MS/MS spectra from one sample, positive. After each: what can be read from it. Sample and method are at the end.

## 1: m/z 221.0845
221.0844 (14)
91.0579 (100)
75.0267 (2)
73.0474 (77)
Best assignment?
Likely metal adduct ion. RT 17.3 min.

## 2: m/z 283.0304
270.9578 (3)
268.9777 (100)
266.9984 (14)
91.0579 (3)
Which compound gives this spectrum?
Likely inorganic or metal-containing ion. RT 17.4 min.

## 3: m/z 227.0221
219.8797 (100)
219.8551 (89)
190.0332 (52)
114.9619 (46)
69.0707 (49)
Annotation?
Likely inorganic or metal-containing ion. RT 17.4 min.

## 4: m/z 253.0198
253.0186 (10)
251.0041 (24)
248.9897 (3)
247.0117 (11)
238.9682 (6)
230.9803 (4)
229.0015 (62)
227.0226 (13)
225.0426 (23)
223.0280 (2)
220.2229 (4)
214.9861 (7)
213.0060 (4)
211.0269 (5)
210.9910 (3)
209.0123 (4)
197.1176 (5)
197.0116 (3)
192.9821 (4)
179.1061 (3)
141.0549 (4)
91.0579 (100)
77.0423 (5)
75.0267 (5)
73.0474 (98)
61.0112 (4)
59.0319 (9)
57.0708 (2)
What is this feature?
Reads as iron adduct ion (FeC7H17O4S+). RT 17.5 min.

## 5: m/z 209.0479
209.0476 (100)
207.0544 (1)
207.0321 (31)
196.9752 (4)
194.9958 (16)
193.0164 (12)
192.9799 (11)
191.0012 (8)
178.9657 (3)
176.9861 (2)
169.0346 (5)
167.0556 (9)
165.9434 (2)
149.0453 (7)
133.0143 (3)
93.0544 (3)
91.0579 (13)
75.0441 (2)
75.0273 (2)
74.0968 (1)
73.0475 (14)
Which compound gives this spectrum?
Likely siloxane background ion. RT 17.5 min.

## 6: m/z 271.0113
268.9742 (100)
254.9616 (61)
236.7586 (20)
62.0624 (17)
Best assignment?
Likely inorganic or metal-containing ion. RT 17.6 min.

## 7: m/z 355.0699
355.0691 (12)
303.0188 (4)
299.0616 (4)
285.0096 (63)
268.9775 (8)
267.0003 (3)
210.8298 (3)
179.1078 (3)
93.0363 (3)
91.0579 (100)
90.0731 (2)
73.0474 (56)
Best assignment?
Likely siloxane background ion. RT 17.6 min.

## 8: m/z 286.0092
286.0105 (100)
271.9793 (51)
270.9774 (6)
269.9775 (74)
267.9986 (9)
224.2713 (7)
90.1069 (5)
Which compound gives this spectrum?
Likely inorganic or metal-containing ion. This scan alone may not settle the call. RT 17.6 min.

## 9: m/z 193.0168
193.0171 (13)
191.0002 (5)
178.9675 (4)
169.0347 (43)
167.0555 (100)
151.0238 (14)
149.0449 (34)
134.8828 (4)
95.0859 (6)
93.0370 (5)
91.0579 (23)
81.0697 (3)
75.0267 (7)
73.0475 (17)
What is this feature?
Likely siloxane background ion. RT 17.6 min.

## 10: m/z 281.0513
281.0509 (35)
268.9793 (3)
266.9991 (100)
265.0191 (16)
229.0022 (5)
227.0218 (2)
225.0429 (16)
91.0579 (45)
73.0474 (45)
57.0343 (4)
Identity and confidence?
Likely siloxane background ion. RT 17.7 min.

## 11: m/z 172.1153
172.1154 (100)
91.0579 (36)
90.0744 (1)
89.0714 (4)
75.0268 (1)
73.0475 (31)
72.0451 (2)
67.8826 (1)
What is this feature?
Not annotated. RT 17.7 min.

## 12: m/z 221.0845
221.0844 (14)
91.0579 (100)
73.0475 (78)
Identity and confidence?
Likely metal adduct ion. RT 17.8 min.

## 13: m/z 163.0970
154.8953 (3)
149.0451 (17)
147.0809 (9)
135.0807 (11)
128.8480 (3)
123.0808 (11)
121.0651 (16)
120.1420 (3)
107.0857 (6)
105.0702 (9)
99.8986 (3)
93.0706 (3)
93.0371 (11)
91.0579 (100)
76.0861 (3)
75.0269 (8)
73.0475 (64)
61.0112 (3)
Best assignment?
Unknown. RT 17.8 min.

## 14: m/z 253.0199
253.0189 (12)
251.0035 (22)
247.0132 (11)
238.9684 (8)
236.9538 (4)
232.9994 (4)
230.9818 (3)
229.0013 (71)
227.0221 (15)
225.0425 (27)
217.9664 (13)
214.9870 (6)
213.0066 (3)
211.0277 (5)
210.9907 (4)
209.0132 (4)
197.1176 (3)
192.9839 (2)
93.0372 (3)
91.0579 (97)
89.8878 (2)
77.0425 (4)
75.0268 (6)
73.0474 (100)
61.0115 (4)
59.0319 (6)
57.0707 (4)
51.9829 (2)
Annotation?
Reads as iron adduct ion (FeC7H17O4S+). RT 17.8 min.

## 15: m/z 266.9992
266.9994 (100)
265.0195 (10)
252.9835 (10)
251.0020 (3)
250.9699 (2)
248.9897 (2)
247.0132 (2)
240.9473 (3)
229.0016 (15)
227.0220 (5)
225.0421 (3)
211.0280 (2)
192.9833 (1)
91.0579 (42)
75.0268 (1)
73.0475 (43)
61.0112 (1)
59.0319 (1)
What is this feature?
Likely metal adduct ion. RT 17.9 min.

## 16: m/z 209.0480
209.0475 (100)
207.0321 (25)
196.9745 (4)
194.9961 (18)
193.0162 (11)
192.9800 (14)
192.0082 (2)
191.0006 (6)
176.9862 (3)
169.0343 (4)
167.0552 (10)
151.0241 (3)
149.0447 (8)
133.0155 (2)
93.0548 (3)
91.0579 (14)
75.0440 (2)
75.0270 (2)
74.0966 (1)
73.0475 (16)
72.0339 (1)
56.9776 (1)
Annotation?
Likely siloxane background ion. RT 17.9 min.

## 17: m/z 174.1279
174.1279 (100) [C12H16N+ (precursor)]
167.0560 (3)
159.1042 (13) [C11H13N+•]
158.0969 (6) [C11H12N+ (loss of CH4)]
145.0889 (6) [C10H11N+•]
144.0807 (3) [C10H10N+ (loss of C2H6)]
135.1250 (2)
132.0809 (22) [C9H10N+ (loss of C3H6)]
130.1312 (3)
118.0658 (6) [C8H8N+ (loss of C4H8)]
93.0550 (4)
93.0371 (10)
88.0220 (10)
75.0265 (10)
73.0474 (2)
51.9149 (2)
Identity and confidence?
[M+H]+ of C12H15N; best candidate, uncertain: 2,2,4-Trimethyl-1,2-dihydroquinoline, CC1=CC(C)(C)Nc2ccccc21. RT 17.9 min.
Chance of each structure for C12H15N [M+H]+: 2,2,4-Trimethyl-1,2-dihydroquinoline, CC1=CC(C)(C)Nc2ccccc21 (69%); none of these (31%)

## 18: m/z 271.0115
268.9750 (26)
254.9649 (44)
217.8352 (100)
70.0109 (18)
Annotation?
Likely inorganic or metal-containing ion. RT 17.9 min.

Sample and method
Organism: Fischerella muscicola PCC 7414
Instrument: Q Exactive HF
Preparation in this study: Shaking flask cultures centrifuged; supernatant extracted by SPE, cell pellet extracted with 80% methanol; Q Exactive HF non-targeted LC-MS/MS.
Sample: extract: 80% methanol; material: cell pellet; setting: shaking flask culture
Project: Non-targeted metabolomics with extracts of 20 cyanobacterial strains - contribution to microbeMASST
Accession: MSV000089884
